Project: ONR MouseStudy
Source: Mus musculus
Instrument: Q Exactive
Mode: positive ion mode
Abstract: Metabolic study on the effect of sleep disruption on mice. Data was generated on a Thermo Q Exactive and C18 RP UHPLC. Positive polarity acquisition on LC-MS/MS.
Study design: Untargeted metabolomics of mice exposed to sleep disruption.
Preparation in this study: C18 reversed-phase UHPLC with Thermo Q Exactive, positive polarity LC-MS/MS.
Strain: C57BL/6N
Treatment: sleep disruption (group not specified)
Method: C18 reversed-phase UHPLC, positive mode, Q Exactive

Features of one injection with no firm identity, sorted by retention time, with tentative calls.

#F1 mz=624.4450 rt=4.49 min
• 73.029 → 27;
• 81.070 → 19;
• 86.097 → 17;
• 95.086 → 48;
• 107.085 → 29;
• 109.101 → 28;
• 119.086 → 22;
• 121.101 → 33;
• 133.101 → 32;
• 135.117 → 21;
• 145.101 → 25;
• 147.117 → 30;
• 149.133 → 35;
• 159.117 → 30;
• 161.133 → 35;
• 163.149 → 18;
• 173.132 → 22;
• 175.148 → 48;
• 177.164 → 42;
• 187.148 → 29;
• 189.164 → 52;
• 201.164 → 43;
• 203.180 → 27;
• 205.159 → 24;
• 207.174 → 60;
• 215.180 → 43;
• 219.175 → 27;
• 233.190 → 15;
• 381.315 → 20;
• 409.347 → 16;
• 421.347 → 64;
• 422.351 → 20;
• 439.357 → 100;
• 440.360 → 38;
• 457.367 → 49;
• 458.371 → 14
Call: Likely formula C35H58O8 ([M+NH4]+, ion C35H62NO8+). Likely class: Prenol lipids.
Candidates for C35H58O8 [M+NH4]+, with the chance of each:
CC1(C)CC2C3=CCC4C5(C)CCC(O)C(C)(CO)C5CCC4(C)C3(C)CCC2(C)C(OC2OCC(O)C(O)C2O)C1O, p=0.13
CC1(C)CC2C3=CCC4C5(C)CCC(O)C(C)(CO)C5CCC4(C)C3(C)CCC2(C)C(O)C1OC1OCC(O)C(O)C1O, p=0.05
none of these, p=0.82
Fragment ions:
457.367: C30H49O3+
233.190: C16H25O+
219.175: C15H23O+
215.180: C16H23+
207.174: C14H23O+
205.159: C14H21O+
203.180: C15H23+
201.164: C15H21+
189.164: C14H21+
187.148: C14H19+
177.164: C13H21+
175.148: C13H19+
173.132: C13H17+
163.149: C12H19+
161.133: C12H17+
159.117: C12H15+
149.133: C11H17+
147.117: C11H15+
145.101: C11H13+
135.117: C10H15+
133.101: C10H13+
119.086: C9H11+
109.101: C8H13+
107.085: C8H11+
95.086: C7H11+
81.070: C6H9+
73.029: C3H5O2+

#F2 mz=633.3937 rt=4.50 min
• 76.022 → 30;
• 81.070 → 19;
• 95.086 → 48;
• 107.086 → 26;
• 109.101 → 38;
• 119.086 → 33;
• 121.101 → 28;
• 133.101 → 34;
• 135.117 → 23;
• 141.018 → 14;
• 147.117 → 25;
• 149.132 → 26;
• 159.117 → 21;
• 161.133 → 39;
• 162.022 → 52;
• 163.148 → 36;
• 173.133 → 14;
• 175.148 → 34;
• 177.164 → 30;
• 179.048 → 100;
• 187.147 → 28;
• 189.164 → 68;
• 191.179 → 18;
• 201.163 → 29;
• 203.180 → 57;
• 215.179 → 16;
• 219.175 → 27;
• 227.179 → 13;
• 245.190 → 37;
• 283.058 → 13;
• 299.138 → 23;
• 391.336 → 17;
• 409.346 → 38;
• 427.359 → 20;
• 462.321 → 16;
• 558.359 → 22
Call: Likely formula C35H56N2O6S ([M+H]+, ion C35H57N2O6S+).
Fragment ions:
558.359: C33H52NO4S+ (C2H5NO2 lost)
462.321: C27H44NO5+
409.346: C29H45O+
299.138: C17H19N2O3+
245.190: C17H25O+
227.179: C17H23+
219.175: C15H23O+
215.179: C16H23+
203.180: C15H23+
201.163: C15H21+
191.179: C14H23+
189.164: C14H21+
187.147: C14H19+
177.164: C13H21+
175.148: C13H19+
173.133: C13H17+
163.148: C12H19+
162.022: C5H8NO3S+
161.133: C12H17+
159.117: C12H15+
149.132: C11H17+
147.117: C11H15+
141.018: C6H5O4+
135.117: C10H15+
133.101: C10H13+
119.086: C9H11+
109.101: C8H13+
107.086: C8H11+
95.086: C7H11+
81.070: C6H9+
76.022: C2H6NS+

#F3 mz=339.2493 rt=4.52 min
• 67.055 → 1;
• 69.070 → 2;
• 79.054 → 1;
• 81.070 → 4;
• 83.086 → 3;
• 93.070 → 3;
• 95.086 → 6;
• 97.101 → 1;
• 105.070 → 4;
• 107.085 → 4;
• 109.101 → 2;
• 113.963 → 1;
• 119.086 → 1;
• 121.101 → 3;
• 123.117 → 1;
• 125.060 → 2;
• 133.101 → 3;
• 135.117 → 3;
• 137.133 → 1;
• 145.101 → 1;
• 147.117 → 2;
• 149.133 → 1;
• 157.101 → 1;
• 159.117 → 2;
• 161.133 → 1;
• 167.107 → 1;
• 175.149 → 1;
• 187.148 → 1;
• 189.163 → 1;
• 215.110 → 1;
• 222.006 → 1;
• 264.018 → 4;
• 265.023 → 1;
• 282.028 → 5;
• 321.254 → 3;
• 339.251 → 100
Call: Tentatively 9,10-Dihydroxystearic acid, CCCCCCCCC(O)C(O)CCCCCCCC(=O)O or a related isomer (C18H36O4, [M+Na]+). This ion alone may not settle the call.
Fragment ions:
339.251: precursor
175.149: C13H19+
167.107: C10H15O2+
161.133: C12H17+
159.117: C12H15+
149.133: C11H17+
147.117: C11H15+
145.101: C11H13+
137.133: C10H17+
135.117: C10H15+
133.101: C10H13+
125.060: C7H9O2+
123.117: C9H15+
119.086: C9H11+
109.101: C8H13+
107.085: C8H11+
105.070: C8H9+
97.101: C7H13+
95.086: C7H11+
93.070: C7H9+
83.086: C6H11+
81.070: C6H9+
79.054: C6H7+
69.070: C5H9+
67.055: C5H7+

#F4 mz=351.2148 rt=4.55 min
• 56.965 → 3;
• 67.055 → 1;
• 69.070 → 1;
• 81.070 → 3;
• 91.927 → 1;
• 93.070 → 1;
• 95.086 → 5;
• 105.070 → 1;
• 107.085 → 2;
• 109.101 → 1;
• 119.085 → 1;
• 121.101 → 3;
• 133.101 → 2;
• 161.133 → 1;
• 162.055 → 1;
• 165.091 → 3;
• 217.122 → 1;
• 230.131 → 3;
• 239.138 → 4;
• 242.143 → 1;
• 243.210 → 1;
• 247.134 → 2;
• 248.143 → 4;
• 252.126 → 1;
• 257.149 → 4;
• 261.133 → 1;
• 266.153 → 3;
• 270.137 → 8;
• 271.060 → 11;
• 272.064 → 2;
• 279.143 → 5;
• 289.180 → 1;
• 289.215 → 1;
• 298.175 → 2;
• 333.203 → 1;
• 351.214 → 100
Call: The ion is C20H31O5+. A better scan would help confirm this.

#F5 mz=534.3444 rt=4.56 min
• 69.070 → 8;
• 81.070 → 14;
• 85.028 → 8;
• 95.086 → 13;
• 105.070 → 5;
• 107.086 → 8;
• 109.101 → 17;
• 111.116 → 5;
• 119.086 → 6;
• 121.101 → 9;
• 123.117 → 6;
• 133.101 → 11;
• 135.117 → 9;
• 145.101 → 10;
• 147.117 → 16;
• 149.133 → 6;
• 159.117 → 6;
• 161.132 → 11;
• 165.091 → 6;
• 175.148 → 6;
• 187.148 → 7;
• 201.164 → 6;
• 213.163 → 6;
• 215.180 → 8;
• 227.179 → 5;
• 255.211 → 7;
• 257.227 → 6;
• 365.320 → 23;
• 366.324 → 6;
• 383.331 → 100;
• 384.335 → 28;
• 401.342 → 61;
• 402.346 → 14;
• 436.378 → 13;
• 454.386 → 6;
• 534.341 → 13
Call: The ion is C27H52NO7S+. A better scan would help confirm this.

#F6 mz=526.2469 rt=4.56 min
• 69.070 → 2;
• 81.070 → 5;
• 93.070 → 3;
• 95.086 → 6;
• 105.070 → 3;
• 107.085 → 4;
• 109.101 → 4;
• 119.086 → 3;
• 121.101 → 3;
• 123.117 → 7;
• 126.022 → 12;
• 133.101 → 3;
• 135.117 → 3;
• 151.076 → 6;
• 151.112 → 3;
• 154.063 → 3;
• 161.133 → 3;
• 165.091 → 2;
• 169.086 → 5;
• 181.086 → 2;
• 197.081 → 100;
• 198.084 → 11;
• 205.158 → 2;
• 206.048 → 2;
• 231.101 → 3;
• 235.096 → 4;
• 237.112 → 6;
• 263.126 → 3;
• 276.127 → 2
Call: Ion formula probably C26H40NO8S+. A better scan would help confirm this.
Candidates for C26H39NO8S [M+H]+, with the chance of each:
COc1c(O)c(C)c(CC=C(C)CCC=C(C)CCC=C(C)C(=O)NCCS(=O)(=O)O)c(O)c1OC (in silico), p=0.10
none of these, p=0.90
Fragment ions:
237.112: C13H17O4+
197.081: C10H13O4+
169.086: C9H13O3+
151.076: C9H11O2+
126.022: C2H8NO3S+
123.117: C9H15+
107.085: C8H11+
95.086: C7H11+
81.070: C6H9+

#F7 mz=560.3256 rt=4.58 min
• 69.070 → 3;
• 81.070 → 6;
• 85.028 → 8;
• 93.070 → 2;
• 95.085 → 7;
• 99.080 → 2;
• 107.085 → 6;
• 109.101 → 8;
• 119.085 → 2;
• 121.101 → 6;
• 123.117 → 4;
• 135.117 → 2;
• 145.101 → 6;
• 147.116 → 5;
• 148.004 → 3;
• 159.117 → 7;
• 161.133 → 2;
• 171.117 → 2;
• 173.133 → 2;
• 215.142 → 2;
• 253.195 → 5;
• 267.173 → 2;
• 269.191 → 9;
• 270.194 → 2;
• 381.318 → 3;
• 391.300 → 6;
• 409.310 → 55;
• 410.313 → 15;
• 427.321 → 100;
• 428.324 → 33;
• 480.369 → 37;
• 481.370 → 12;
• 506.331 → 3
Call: Ion formula probably C28H50NO8S+.

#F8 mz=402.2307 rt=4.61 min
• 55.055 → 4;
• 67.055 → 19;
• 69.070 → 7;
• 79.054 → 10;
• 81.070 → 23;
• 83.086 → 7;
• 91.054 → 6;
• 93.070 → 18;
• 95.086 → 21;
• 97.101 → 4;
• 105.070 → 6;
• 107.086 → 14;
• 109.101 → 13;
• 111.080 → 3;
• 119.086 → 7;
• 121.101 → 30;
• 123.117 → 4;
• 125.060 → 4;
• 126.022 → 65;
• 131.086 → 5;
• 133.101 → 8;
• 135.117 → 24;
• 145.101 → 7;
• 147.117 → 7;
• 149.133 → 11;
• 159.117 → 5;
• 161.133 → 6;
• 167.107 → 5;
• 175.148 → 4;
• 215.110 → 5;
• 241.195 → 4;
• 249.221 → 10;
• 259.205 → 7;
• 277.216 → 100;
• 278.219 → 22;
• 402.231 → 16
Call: A weak lead: FA 18:3;O amide of taurine, C20H35NO5S, [M+H]+.
Fragment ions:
402.231: precursor
277.216: C18H29O2+
259.205: C18H27O+
249.221: C17H29O+
241.195: C18H25+
215.110: C11H19O2S+
167.107: C10H15O2+
161.133: C12H17+
159.117: C12H15+
149.133: C11H17+
147.117: C11H15+
145.101: C11H13+
135.117: C10H15+
133.101: C10H13+
131.086: C10H11+
126.022: C2H8NO3S+
123.117: C9H15+
119.086: C9H11+
109.101: C8H13+
107.086: C8H11+
105.070: C8H9+
95.086: C7H11+
93.070: C7H9+
91.054: C7H7+
83.086: C6H11+
81.070: C6H9+
79.054: C6H7+
69.070: C5H9+
67.055: C5H7+

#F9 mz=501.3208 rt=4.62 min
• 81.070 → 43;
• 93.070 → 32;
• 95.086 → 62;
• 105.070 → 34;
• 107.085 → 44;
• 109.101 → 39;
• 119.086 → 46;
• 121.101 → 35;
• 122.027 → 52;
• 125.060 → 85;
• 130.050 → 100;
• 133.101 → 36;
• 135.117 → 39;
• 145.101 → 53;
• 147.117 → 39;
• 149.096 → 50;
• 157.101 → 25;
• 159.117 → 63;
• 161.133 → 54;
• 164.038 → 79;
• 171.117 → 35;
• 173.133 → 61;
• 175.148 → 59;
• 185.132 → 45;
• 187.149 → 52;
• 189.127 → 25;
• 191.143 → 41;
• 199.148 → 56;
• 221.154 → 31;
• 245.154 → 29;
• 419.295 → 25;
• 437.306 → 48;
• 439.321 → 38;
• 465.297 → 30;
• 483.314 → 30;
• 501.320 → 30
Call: The ion is C30H45O6+.
Fragment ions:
501.320: precursor
439.321: C29H43O3+ (CH2O3 lost)
437.306: C29H41O3+ (CH2O2 + H2O lost)
419.295: C29H39O2+ (CH6O4 lost)
245.154: C16H21O2+
221.154: C14H21O2+
199.148: C15H19+
191.143: C13H19O+
189.127: C13H17O+
187.149: C14H19+
185.132: C14H17+
175.148: C13H19+
173.133: C13H17+
171.117: C13H15+
161.133: C12H17+
159.117: C12H15+
157.101: C12H13+
149.096: C10H13O+
147.117: C11H15+
145.101: C11H13+
135.117: C10H15+
133.101: C10H13+
125.060: C7H9O2+
119.086: C9H11+
109.101: C8H13+
107.085: C8H11+
105.070: C8H9+
95.086: C7H11+
93.070: C7H9+
81.070: C6H9+

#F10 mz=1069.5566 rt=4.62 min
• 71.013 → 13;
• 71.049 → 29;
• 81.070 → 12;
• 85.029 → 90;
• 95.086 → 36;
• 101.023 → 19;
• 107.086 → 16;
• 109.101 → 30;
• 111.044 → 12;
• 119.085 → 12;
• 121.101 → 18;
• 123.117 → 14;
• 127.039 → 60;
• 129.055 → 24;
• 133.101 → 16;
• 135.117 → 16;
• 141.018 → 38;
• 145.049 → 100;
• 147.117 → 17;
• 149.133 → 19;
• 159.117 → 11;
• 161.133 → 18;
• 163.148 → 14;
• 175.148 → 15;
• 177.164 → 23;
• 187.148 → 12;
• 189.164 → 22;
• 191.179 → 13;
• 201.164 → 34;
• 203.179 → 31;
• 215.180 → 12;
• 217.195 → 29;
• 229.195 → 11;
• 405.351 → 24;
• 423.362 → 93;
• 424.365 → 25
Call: [M+H]+ of C54H84O21; probably Soyasaponin bg, CC1=C(O)C(=O)CC(OC2CC(C)(C)CC3C4=CCC5C6(C)CCC(OC7OC(C(=O)O)C(O)C(O)C7OC7OC(CO)C(O)C(O)C7OC7OC(C)C(O)C(O)C7O)C(C)(CO)C6CCC5(C)C4(C)CCC23C)O1 or a near isomer.
Candidates, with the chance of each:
Soyasaponin bg, CC1=C(O)C(=O)CC(OC2CC(C)(C)CC3C4=CCC5C6(C)CCC(OC7OC(C(=O)O)C(O)C(O)C7OC7OC(CO)C(O)C(O)C7OC7OC(C)C(O)C(O)C7O)C(C)(CO)C6CCC5(C)C4(C)CCC23C)O1 as [M+H]+, p=0.21
Primulic acid, CC1OC(OC2C(OC3CCC4(C)C(CCC5(C)C4CC=C4C6CC(C)(C)CCC6(CO)C(O)CC45C)C3(C)C)OC(C(=O)O)C(OC3OC(COC4OC(CO)C(O)C(O)C4O)C(O)C(O)C3O)C2O)C(O)C(O)C1O as [M+H-2H2O]+, p=0.03
none of these, p=0.76
Fragment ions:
423.362: C30H47O+
405.351: C30H45+
229.195: C17H25+
217.195: C16H25+
215.180: C16H23+
203.179: C15H23+
201.164: C15H21+
191.179: C14H23+
189.164: C14H21+
187.148: C14H19+
177.164: C13H21+
175.148: C13H19+
163.148: C12H19+
161.133: C12H17+
159.117: C12H15+
149.133: C11H17+
147.117: C11H15+
145.049: C6H9O4+
141.018: C6H5O4+
135.117: C10H15+
133.101: C10H13+
129.055: C6H9O3+
127.039: C6H7O3+
123.117: C9H15+
119.085: C9H11+
111.044: C6H7O2+
109.101: C8H13+
107.086: C8H11+
101.023: C4H5O3+
95.086: C7H11+
85.029: C4H5O2+
81.070: C6H9+
71.049: C4H7O+
71.013: C3H3O2+

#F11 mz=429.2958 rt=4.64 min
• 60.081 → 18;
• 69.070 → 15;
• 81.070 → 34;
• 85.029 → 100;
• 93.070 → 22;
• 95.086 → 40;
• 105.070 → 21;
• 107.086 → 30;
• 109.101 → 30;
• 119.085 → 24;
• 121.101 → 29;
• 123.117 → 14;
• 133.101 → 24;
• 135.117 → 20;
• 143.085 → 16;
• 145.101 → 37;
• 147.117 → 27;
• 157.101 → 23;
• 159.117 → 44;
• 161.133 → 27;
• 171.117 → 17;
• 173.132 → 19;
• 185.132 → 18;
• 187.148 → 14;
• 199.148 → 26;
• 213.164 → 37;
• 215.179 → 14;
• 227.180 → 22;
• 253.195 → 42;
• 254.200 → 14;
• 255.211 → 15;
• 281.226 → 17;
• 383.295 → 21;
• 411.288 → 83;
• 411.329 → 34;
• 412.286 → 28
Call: By mass alone: 173.132 C13H17+, 171.117 C13H15+, 161.133 C12H17+, 159.117 C12H15+, 157.101 C12H13+, 147.117 C11H15+, 145.101 C11H13+, 143.085 C11H11+, 135.117 C10H15+, 133.101 C10H13+, 123.117 C9H15+, 119.085 C9H11+, 109.101 C8H13+, 107.086 C8H11+, 105.070 C8H9+, 95.086 C7H11+, 93.070 C7H9+, 85.029 C4H5O2+, 81.070 C6H9+, 69.070 C5H9+, 60.081 C3H10N+.

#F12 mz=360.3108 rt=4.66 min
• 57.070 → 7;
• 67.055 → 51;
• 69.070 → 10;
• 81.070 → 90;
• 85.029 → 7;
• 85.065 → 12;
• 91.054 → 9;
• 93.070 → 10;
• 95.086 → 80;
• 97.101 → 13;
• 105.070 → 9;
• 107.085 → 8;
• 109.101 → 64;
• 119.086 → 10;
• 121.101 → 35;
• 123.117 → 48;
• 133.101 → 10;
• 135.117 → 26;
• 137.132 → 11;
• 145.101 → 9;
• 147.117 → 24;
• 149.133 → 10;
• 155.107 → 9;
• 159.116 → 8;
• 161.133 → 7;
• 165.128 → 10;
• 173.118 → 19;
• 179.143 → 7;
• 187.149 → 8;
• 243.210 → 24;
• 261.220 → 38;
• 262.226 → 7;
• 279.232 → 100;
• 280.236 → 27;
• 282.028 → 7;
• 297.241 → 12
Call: Likely formula C20H38O4 ([M+NH4]+, ion C20H42NO4+).
Fragment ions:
297.241: C18H33O3+ (C2H9NO lost)
279.232: C18H31O2+ (C2H11NO2 lost)
261.220: C18H29O+ (C2H13NO3 lost)
243.210: C18H27+
187.149: C14H19+
179.143: C12H19O+
173.118: C9H17O3+
165.128: C11H17O+
161.133: C12H17+
159.116: C12H15+
155.107: C9H15O2+
149.133: C11H17+
147.117: C11H15+
145.101: C11H13+
137.132: C10H17+
135.117: C10H15+
133.101: C10H13+
123.117: C9H15+
119.086: C9H11+
109.101: C8H13+
107.085: C8H11+
105.070: C8H9+
97.101: C7H13+
95.086: C7H11+
93.070: C7H9+
91.054: C7H7+
85.065: C5H9O+
85.029: C4H5O2+
81.070: C6H9+
69.070: C5H9+
67.055: C5H7+
57.070: C4H9+

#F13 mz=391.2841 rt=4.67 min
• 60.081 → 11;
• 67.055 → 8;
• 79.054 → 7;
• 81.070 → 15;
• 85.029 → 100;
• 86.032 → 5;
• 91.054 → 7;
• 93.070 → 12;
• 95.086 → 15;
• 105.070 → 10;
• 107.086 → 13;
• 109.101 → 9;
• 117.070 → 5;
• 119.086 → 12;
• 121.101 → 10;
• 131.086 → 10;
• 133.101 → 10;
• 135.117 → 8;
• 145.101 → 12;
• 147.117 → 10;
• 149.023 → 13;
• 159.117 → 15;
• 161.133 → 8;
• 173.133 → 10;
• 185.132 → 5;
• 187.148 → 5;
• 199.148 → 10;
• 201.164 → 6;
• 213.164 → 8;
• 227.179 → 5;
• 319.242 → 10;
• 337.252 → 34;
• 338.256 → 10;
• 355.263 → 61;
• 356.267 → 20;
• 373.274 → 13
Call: The ion is C24H39O4+. Likely class: Steroids and steroid derivatives. A better scan would help confirm this.
Fragment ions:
373.274: C24H37O3+ (H2O lost)
355.263: C24H35O2+ (2 H2O lost)
337.252: C24H33O+ (3 H2O lost)
319.242: C24H31+ (H8O4 lost)
227.179: C17H23+
213.164: C16H21+
201.164: C15H21+
199.148: C15H19+
187.148: C14H19+
185.132: C14H17+
173.133: C13H17+
161.133: C12H17+
159.117: C12H15+
149.023: C8H5O3+
147.117: C11H15+
145.101: C11H13+
135.117: C10H15+
133.101: C10H13+
131.086: C10H11+
119.086: C9H11+
117.070: C9H9+
109.101: C8H13+
107.086: C8H11+
105.070: C8H9+
95.086: C7H11+
93.070: C7H9+
91.054: C7H7+
85.029: C4H5O2+
81.070: C6H9+
79.054: C6H7+
67.055: C5H7+

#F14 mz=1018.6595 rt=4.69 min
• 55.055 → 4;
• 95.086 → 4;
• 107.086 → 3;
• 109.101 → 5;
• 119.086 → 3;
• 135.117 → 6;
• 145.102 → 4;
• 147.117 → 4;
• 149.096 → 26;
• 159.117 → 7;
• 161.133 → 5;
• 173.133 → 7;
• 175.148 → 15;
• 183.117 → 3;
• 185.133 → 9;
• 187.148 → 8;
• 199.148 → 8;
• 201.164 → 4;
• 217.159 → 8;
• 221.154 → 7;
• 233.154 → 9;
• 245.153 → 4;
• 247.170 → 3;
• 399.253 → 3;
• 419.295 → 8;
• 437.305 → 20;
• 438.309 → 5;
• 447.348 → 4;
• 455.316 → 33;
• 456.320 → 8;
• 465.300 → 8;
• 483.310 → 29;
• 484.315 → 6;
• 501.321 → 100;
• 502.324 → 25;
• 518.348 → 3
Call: Ion formula probably C60H92NO12+. This ion alone may not settle the call.
Fragment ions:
501.321: C30H45O6+
483.310: C30H43O5+
465.300: C30H41O4+
455.316: C29H43O4+
437.305: C29H41O3+
419.295: C29H39O2+
233.154: C15H21O2+
221.154: C14H21O2+
217.159: C15H21O+
199.148: C15H19+
187.148: C14H19+
185.133: C14H17+
175.148: C13H19+
173.133: C13H17+
161.133: C12H17+
159.117: C12H15+
149.096: C10H13O+
147.117: C11H15+
145.102: C11H13+
135.117: C10H15+
109.101: C8H13+
95.086: C7H11+
55.055: C4H7+

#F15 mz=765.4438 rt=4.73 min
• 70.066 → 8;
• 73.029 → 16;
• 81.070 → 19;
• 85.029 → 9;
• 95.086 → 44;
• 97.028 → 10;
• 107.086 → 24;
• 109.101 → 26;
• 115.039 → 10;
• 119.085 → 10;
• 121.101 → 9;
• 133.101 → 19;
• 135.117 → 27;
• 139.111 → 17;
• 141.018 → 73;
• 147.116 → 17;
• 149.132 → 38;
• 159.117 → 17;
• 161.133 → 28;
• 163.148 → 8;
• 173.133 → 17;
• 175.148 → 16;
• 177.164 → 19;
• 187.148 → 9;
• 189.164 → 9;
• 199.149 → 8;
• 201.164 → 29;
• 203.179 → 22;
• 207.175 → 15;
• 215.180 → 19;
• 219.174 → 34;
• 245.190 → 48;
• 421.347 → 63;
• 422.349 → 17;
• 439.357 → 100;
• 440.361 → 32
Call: Tentatively CC1(C)CC(=O)C2(C)CCC3(C)C(=CCC4C5(C)CCC(OC6OC(C(=O)O)C(O)C(O)C6OC6OCC(O)C(O)C6O)C(C)(CO)C5CCC43C)C2C1 or a related isomer (C41H64O13, [M+H]+).
Fragment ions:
439.357: C30H47O2+
421.347: C30H45O+
245.190: C17H25O+
219.174: C15H23O+
215.180: C16H23+
207.175: C14H23O+
203.179: C15H23+
201.164: C15H21+
199.149: C15H19+
189.164: C14H21+
187.148: C14H19+
177.164: C13H21+
175.148: C13H19+
173.133: C13H17+
163.148: C12H19+
161.133: C12H17+
159.117: C12H15+
149.132: C11H17+
147.116: C11H15+
141.018: C6H5O4+
139.111: C9H15O+
135.117: C10H15+
133.101: C10H13+
119.085: C9H11+
115.039: C5H7O3+
109.101: C8H13+
107.086: C8H11+
97.028: C5H5O2+
95.086: C7H11+
85.029: C4H5O2+
81.070: C6H9+
73.029: C3H5O2+

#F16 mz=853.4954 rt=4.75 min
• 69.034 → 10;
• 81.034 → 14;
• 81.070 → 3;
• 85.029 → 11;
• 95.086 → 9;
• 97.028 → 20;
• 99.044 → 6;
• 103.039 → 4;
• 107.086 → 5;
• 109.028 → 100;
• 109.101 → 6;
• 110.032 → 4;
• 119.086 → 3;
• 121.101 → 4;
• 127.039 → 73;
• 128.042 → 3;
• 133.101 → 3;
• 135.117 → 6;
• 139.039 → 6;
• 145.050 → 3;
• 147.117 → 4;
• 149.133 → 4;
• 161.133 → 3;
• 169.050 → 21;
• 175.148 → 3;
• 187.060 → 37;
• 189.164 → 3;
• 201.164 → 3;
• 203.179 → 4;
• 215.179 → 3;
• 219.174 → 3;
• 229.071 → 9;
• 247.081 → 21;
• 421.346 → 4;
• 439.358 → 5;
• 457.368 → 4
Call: Likely formula C45H72O15 ([M+H]+, ion C45H73O15+). Likely class: Steroids and steroid derivatives.
Fragment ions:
439.358: C30H47O2+
421.346: C30H45O+
247.081: C10H15O7+
229.071: C10H13O6+
187.060: C8H11O5+
169.050: C8H9O4+
149.133: C11H17+
139.039: C7H7O3+
135.117: C10H15+
127.039: C6H7O3+
109.101: C8H13+
109.028: C6H5O2+
107.086: C8H11+
103.039: C4H7O3+
99.044: C5H7O2+
97.028: C5H5O2+
95.086: C7H11+
85.029: C4H5O2+
81.034: C5H5O+
69.034: C4H5O+
